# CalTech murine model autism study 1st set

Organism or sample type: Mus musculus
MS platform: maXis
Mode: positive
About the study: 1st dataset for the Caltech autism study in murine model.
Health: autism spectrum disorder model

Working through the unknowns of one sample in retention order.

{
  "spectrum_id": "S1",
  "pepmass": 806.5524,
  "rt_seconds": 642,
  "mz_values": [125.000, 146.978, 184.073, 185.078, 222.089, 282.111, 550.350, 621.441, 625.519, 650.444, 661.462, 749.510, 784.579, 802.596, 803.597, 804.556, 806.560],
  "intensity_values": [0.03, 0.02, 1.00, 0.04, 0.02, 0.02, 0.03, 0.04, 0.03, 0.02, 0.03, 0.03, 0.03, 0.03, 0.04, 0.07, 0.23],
  "annotation": ["", "", "C5H15NO4P+", "", "", "", "", "", "", "", "", "", "", "", "", "", ""]
}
Best ion formula, uncertain: C42H81NO11P+. Class: Glycerophospholipids. Estimated probability 0.59.

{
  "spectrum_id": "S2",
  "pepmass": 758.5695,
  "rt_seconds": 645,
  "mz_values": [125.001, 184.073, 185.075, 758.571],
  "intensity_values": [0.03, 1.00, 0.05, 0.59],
  "annotation": ["", "C5H15NO4P+", "", "C42H81NO8P+ (precursor)"]
}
Tentatively the lipid PC 34:2 (C42H80NO8P, [M+H]+). Estimated probability 0.54.

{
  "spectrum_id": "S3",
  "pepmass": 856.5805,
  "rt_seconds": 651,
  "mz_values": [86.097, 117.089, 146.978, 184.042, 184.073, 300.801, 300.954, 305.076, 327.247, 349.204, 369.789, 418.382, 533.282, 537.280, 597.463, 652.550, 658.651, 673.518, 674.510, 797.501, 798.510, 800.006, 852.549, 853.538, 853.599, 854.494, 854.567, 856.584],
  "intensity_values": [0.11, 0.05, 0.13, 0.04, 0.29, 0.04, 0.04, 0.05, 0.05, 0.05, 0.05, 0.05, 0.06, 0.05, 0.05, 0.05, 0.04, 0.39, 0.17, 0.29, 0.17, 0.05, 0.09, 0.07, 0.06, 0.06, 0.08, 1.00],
  "annotation": ["C5H12N+", "", "", "", "", "", "", "", "", "", "", "", "C27H45NNaO6P+•", "", "", "", "", "", "", "C45H75NaO8P+ (C3H9N lost)", "C45H76NaO8P+•", "", "", "", "", "", "", "C48H84NNaO8P+ (precursor)"]
}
C48H84NNaO8P+; most likely C48H84NO8P as [M+Na]+. No structure assigned. Estimated probability 0.75.

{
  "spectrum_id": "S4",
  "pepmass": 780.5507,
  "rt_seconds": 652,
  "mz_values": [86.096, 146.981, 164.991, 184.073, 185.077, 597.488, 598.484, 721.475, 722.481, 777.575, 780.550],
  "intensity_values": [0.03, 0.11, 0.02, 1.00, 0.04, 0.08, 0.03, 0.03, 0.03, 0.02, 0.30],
  "annotation": ["", "C2H5NaO4P+", "", "", "", "C39H65O4+", "", "", "", "", "C42H80NNaO8P+ (precursor)"]
}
Best ion formula, uncertain: C42H80NNaO8P+. Estimated probability 0.62.

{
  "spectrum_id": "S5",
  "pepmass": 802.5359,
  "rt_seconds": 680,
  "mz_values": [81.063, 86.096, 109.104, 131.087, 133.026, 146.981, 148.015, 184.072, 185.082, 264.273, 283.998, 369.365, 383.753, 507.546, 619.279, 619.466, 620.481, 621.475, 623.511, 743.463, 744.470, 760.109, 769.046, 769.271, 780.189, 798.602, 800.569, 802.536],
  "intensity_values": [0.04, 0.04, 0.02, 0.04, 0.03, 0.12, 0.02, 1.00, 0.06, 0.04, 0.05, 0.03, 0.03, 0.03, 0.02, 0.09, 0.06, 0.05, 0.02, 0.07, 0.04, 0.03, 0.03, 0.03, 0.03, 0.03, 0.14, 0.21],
  "annotation": ["", "", "", "", "", "", "", "C5H15NO4P+", "", "", "", "", "", "", "", "", "", "", "", "C43H68O8P+ (C3H9N lost)", "", "", "", "", "", "", "", "C46H77NO8P+ (precursor)"]
}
C46H77NO8P+; most likely C46H76NO8P as [M+H]+. No structure assigned. Estimated probability 0.76.

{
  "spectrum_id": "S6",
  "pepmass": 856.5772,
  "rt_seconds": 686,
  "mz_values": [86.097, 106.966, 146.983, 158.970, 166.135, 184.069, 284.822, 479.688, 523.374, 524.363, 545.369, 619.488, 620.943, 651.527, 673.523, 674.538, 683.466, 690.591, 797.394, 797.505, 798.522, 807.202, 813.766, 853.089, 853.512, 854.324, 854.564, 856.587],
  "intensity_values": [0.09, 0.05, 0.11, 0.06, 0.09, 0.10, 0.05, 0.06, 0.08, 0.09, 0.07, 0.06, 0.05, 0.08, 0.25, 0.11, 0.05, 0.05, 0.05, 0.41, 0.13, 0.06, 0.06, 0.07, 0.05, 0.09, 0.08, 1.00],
  "annotation": ["C5H12N+", "", "C4H4O4P+", "C4H2NO4P+•", "", "", "", "", "", "", "C31H55NaO4P+", "", "", "", "", "", "C38H68O8P+", "", "", "C45H75NaO8P+ (C3H9N lost)", "", "", "", "", "", "", "", "C48H84NNaO8P+ (precursor)"]
}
Tentatively the lipid PC 40:6 (C48H84NO8P, [M+Na]+). A better scan would help confirm this. Estimated probability 0.52.

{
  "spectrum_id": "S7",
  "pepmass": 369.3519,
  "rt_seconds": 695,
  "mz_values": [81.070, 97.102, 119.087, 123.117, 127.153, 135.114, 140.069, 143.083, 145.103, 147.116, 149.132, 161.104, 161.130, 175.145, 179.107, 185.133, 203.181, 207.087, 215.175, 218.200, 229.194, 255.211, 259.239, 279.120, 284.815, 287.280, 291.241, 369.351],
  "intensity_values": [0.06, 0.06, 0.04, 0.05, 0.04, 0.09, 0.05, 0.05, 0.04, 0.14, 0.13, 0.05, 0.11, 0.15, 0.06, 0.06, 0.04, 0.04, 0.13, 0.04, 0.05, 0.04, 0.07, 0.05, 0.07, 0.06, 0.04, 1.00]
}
Best ion formula, uncertain: C27H45+.

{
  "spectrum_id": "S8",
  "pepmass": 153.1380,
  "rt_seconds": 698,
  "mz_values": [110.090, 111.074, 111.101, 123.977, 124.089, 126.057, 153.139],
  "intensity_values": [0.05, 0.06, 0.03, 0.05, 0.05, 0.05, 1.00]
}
Best ion formula, uncertain: C9H17N2+. A better scan would help confirm this.
